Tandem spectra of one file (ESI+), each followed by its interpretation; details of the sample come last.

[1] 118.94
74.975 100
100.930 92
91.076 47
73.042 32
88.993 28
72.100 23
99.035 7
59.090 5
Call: Reads as inorganic or metal-containing ion. This scan alone may not settle the call. Confidence 0.78. Observed at 316 s.

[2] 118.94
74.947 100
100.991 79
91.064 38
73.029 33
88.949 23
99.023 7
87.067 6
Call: Reads as inorganic or metal-containing ion. This scan alone may not settle the call. Confidence 0.78. Observed at 315 s.

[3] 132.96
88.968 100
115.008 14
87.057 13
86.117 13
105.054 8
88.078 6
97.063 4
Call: Reads as inorganic or metal-containing ion. This scan alone may not settle the call. Confidence 0.78. Observed at 329 s.

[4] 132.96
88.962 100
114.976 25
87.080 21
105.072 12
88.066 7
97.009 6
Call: Reads as inorganic or metal-containing ion. This scan alone may not settle the call. Confidence 0.78. Observed at 316 s.

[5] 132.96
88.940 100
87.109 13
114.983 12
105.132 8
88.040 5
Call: Reads as inorganic or metal-containing ion. This scan alone may not settle the call. Confidence 0.78. Observed at 334 s.

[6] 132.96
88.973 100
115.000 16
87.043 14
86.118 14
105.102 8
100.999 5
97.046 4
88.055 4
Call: Reads as inorganic or metal-containing ion. This scan alone may not settle the call. Confidence 0.78. Observed at 330 s.

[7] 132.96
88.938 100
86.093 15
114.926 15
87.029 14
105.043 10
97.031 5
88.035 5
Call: Reads as inorganic or metal-containing ion. This scan alone may not settle the call. Confidence 0.78. Observed at 327 s.

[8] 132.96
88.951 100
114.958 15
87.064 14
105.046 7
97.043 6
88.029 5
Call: Reads as inorganic or metal-containing ion. This scan alone may not settle the call. Confidence 0.78. Observed at 328 s.

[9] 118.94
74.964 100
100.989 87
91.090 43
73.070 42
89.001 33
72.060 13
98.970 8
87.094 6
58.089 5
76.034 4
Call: Reads as inorganic or metal-containing ion. This scan alone may not settle the call. Confidence 0.78. Observed at 319 s.

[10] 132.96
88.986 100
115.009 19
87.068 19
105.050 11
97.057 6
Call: Reads as inorganic or metal-containing ion. This scan alone may not settle the call. Confidence 0.78. Observed at 319 s.

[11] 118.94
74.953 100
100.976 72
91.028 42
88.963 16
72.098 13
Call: Reads as inorganic or metal-containing ion. This scan alone may not settle the call. Confidence 0.78. Observed at 313 s.

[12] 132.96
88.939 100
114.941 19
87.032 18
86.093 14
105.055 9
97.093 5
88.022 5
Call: Reads as inorganic or metal-containing ion. This scan alone may not settle the call. Confidence 0.78. Observed at 321 s.

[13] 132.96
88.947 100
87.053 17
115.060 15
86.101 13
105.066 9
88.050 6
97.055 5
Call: Reads as inorganic or metal-containing ion. This scan alone may not settle the call. Confidence 0.78. Observed at 324 s.

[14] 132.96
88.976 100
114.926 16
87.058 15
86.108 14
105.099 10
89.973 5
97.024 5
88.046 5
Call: Reads as inorganic or metal-containing ion. This scan alone may not settle the call. Confidence 0.78. Observed at 326 s.

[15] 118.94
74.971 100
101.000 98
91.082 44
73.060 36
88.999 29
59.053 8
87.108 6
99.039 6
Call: Reads as inorganic or metal-containing ion. This scan alone may not settle the call. Confidence 0.78. Observed at 314 s.

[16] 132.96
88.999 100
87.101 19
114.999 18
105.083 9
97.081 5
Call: Reads as inorganic or metal-containing ion. This scan alone may not settle the call. Confidence 0.78. Observed at 317 s.

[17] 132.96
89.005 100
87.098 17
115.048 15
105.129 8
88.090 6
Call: Reads as inorganic or metal-containing ion. This scan alone may not settle the call. Confidence 0.78. Observed at 320 s.

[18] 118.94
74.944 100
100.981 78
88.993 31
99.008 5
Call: Reads as inorganic or metal-containing ion. Confidence 0.80. Observed at 318 s.

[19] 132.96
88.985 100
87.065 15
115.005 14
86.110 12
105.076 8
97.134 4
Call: Reads as inorganic or metal-containing ion. Confidence 0.80. Observed at 333 s.

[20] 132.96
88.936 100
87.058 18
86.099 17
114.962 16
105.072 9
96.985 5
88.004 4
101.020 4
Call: Reads as inorganic or metal-containing ion. This scan alone may not settle the call. Confidence 0.78. Observed at 318 s.

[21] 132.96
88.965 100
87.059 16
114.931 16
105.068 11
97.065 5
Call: Reads as inorganic or metal-containing ion. Confidence 0.80. Observed at 323 s.

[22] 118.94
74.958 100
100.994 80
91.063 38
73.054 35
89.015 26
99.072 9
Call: Reads as inorganic or metal-containing ion. This scan alone may not settle the call. Confidence 0.78. Observed at 317 s.

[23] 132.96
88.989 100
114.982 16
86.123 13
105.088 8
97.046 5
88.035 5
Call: Reads as inorganic or metal-containing ion. This scan alone may not settle the call. Confidence 0.78. Observed at 322 s.

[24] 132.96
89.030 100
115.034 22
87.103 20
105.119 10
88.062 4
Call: Reads as inorganic or metal-containing ion. This scan alone may not settle the call. Confidence 0.78. Observed at 314 s.

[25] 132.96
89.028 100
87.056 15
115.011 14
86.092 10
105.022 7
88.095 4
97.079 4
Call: Reads as inorganic or metal-containing ion. This scan alone may not settle the call. Confidence 0.78. Observed at 331 s.

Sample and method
Acquired on: LTQ Orbitrap Velos (Thermo Scientific)
Run type: pooled QC
Title: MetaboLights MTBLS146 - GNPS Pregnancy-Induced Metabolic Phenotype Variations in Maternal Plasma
Keywords: Homo sapiens
